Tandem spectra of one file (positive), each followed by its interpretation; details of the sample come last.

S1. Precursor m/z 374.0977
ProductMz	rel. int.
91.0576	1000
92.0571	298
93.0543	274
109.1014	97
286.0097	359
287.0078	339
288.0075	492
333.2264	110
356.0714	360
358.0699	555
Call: Fragments with one fitting formula: 109.1014 C8H13+, 93.0543 C3H9O3+. Formula: undetermined. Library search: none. Elutes at 672 s.

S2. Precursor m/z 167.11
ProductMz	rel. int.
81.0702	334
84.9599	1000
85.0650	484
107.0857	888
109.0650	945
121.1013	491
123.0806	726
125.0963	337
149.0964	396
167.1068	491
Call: Formula: undetermined. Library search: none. Elutes at 248 s.

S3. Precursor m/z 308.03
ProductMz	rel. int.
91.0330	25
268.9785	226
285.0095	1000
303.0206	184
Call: Likely siloxane background ion. Elutes at 691 s.

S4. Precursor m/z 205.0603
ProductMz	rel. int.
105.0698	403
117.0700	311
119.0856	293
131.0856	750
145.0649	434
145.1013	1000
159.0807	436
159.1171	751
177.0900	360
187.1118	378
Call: Fragments with one fitting formula: 105.0698 C8H9+. Formula: undetermined. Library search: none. Elutes at 322 s.

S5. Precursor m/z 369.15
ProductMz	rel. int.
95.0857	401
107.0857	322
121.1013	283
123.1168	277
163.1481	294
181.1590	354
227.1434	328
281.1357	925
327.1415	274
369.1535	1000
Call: Fragments with one fitting formula: 163.1481 C12H19+, 123.1168 C9H15+, 121.1013 C9H13+, 107.0857 C8H11+, 95.0857 C7H11+. Formula: undetermined. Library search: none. Elutes at 576 s.

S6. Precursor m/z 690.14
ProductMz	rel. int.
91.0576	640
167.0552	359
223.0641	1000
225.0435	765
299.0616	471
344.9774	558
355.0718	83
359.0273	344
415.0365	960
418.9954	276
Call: Likely siloxane background ion. Elutes at 667 s.

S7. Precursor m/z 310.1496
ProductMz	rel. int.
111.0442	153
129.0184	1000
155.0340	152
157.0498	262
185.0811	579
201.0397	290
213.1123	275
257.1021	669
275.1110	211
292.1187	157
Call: Formula: undetermined. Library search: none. Elutes at 282 s.

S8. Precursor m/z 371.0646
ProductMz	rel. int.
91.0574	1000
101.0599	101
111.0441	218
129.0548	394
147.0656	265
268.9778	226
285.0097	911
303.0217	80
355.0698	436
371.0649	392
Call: Fragments with one fitting formula: 147.0656 C6H11O4+, 129.0548 C6H9O3+, 111.0441 C6H7O2+, 101.0599 C5H9O2+. Formula: undetermined. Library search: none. Elutes at 713 s.

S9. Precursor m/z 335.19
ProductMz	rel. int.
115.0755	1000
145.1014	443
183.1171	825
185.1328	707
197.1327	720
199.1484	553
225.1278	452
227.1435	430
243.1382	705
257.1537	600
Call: Fragments with one fitting formula: 145.1014 C11H13+, 115.0755 C6H11O2+. Formula: undetermined. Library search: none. Elutes at 592 s.

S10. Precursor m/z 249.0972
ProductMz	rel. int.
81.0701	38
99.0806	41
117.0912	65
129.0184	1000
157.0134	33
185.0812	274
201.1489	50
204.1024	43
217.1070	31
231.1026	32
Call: Fragments with one fitting formula: 129.0184 C5H5O4+, 117.0912 C6H13O2+. Formula: undetermined. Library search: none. Elutes at 263 s.

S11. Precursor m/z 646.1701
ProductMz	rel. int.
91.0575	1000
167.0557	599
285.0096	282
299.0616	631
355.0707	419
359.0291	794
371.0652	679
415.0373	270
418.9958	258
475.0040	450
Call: Likely siloxane background ion. Elutes at 652 s.

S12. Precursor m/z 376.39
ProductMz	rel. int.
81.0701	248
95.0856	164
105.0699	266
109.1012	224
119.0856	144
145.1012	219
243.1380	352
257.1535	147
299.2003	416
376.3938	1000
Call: Fragments with one fitting formula: 145.1012 C11H13+, 119.0856 C9H11+, 109.1012 C8H13+, 105.0699 C8H9+, 95.0856 C7H11+, 81.0701 C6H9+. Formula: undetermined. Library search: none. Elutes at 633 s.

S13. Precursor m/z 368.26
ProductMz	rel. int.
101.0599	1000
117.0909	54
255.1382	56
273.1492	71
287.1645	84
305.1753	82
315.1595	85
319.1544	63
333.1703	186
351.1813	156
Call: Fragments with one fitting formula: 117.0909 C6H13O2+, 101.0599 C5H9O2+. Formula: undetermined. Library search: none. Elutes at 433 s.

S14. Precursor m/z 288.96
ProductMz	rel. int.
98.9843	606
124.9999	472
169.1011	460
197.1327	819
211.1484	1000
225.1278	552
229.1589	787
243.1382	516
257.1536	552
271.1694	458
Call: Formula: undetermined. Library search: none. Elutes at 444 s.

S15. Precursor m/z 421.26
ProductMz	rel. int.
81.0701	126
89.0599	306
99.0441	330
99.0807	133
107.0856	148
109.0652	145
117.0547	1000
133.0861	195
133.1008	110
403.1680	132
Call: Fragments with one fitting formula: 133.1008 C10H13+, 133.0861 C6H13O3+, 117.0547 C5H9O3+, 109.0652 C7H9O+, 107.0856 C8H11+, 99.0807 C6H11O+, 99.0441 C5H7O2+, 89.0599 C4H9O2+, 81.0701 C6H9+. Formula: undetermined. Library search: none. Elutes at 436 s.

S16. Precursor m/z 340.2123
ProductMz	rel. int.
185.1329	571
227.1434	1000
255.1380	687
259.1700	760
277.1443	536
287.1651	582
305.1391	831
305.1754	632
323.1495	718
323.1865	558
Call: Formula: undetermined. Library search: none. Elutes at 413 s.

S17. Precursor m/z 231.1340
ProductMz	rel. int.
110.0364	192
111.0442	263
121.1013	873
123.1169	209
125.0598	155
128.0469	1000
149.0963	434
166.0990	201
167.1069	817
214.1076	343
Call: Fragments with one fitting formula: 149.0963 C10H13O+, 125.0598 C7H9O2+, 123.1169 C9H15+, 121.1013 C9H13+, 111.0442 C6H7O2+. Formula: undetermined. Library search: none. Elutes at 379 s.

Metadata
Source given for the study: environmental samples
MS platform: Q Exactive
Extract: solid-phase extraction (PPL)
Material: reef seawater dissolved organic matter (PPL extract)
Setting: coral reef, Moorea
Title: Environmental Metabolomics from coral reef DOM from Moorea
